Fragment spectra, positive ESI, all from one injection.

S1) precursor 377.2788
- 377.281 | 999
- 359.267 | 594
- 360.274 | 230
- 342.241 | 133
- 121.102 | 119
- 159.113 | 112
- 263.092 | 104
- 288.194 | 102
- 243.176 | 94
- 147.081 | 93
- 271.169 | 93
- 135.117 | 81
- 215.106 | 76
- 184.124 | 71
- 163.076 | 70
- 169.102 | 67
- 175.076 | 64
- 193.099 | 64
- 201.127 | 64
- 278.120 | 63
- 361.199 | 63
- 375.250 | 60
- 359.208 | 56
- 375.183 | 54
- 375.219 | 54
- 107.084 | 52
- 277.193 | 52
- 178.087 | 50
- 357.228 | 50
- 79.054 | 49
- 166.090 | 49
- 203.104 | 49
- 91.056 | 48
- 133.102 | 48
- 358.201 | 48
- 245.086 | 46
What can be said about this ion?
Tentative composition C22H37N2O3+. This scan alone may not settle the call. Eluted at 277 s.

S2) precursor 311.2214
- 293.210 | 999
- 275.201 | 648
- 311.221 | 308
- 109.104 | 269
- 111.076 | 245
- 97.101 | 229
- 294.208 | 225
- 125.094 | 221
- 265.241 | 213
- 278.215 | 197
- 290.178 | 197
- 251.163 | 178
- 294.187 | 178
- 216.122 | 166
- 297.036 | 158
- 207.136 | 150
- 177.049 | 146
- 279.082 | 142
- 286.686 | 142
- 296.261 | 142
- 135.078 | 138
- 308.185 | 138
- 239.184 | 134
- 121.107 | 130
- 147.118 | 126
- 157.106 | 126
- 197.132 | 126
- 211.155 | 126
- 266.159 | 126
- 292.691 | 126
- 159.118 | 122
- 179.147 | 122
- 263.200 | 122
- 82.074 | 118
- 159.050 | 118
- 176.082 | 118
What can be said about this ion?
C18H31O4+; most likely C18H30O4 as [M+H]+. No structure assigned. Some main peaks are unassigned, so the spectrum may be mixed. Eluted at 278 s.

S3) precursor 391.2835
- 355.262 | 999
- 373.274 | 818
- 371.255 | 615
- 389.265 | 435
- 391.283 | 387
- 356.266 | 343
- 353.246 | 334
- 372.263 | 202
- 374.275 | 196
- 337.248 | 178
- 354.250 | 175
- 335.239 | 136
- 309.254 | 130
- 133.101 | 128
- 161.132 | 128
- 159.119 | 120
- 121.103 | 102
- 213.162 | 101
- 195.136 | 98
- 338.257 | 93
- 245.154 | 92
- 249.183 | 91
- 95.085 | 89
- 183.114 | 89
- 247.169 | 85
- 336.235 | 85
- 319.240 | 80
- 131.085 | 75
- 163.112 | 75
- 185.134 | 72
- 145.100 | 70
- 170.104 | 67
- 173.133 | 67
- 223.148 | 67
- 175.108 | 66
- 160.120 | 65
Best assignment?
The ion is C24H39O4+. This scan alone may not settle the call. Eluted at 280 s.

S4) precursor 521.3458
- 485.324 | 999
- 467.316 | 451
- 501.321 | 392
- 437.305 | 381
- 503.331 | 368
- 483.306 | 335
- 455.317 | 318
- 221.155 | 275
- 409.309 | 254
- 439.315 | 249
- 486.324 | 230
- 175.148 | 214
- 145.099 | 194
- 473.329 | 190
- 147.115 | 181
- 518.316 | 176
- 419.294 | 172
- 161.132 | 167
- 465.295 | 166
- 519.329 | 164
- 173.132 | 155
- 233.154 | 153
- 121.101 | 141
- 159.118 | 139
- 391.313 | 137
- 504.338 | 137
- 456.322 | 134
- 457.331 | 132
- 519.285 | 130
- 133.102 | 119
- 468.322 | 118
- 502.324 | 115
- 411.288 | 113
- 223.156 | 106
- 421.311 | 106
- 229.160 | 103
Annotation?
Tentative composition C30H49O7+. Eluted at 281 s.

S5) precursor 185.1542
- 167.143 | 999 C11H19O+
- 185.155 | 647 precursor
- 149.131 | 587
- 83.084 | 240
- 109.101 | 155 C8H13+
- 125.133 | 150 C9H17+
- 107.084 | 129
- 121.098 | 103
- 168.148 | 99
- 111.081 | 91 C7H11O+
- 81.071 | 78
- 97.065 | 74 C6H9O+
- 123.115 | 69
- 122.106 | 55
- 93.072 | 48
- 150.136 | 46
- 167.090 | 45
- 115.039 | 43
- 142.049 | 41
Annotation?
The ion is C11H21O2+. This scan alone may not settle the call. Eluted at 284 s.

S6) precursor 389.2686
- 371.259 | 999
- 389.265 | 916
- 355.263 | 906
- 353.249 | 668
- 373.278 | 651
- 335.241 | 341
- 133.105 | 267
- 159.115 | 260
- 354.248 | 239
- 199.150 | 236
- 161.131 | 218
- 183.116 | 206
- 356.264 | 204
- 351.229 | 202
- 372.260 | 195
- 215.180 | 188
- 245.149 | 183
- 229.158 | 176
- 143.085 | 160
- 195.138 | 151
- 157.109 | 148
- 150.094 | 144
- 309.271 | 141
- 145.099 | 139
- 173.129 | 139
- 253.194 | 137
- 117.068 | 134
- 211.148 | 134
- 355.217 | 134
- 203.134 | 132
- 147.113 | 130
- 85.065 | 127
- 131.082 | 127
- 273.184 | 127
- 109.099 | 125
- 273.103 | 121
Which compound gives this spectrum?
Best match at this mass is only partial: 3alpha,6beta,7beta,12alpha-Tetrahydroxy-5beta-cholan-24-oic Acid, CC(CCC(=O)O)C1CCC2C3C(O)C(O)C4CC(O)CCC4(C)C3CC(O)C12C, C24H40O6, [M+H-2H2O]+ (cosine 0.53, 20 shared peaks). Ranked ion formulas (unconfirmed): C24H37O4+ (score 0.83, explains 37%). Under C24H37O4+: assigned ions: 371.259 C24H35O3+, 353.249 C24H33O2+, 273.184 C18H25O2+, 229.158 C16H21O+, 215.180 C16H23+, 211.148 C16H19+, 195.138 C12H19O2+, 143.085 C11H11+, 85.065 C5H9O+. Precursor loses H2O to 371.259, 2 H2O to 353.249. Eluted at 284 s.

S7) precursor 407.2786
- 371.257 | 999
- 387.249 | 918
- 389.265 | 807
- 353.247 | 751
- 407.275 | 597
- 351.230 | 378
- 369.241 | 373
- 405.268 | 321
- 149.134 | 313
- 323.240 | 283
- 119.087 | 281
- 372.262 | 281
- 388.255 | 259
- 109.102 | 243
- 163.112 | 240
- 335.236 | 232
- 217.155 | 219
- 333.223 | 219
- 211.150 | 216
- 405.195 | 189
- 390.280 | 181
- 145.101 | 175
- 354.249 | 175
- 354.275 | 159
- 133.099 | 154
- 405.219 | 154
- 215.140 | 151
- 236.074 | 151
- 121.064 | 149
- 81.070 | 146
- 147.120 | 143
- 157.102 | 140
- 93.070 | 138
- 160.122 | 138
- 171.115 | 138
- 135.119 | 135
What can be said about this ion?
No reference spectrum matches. No formula scored well. Precursor loses 2 H2O to 371.257, 3 H2O to 353.247. Low-mass fragments fit 163.112 C11H15O+, 145.101 C11H13+, 109.102 C8H13+, 93.070 C7H9+, 81.070 C6H9+. Eluted at 284 s.

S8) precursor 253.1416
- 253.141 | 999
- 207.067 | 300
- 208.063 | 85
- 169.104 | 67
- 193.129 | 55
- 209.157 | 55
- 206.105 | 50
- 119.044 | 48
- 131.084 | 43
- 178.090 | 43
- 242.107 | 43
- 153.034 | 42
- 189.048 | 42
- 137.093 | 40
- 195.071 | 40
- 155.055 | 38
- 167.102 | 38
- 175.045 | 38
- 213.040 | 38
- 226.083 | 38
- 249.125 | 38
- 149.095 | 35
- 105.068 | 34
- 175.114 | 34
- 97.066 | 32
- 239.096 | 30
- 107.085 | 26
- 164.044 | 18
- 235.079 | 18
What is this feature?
The ion is C12H22NaO4+. Another ion of the same compound would help confirm this. Eluted at 285 s.

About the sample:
Species: Mus musculus
Mass spectrometer: maXis
Study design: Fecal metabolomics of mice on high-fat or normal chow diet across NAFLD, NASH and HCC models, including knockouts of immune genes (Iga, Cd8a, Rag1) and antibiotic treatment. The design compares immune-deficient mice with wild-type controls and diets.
This injection: extract: ethanol-water (9:1); strain: FVB; antibiotics: none; method: reverse phase C18, ESI positive, maXis Impact HD; health: no IgA; time: 4 months; material: feces; treatment: normal chow diet
Project: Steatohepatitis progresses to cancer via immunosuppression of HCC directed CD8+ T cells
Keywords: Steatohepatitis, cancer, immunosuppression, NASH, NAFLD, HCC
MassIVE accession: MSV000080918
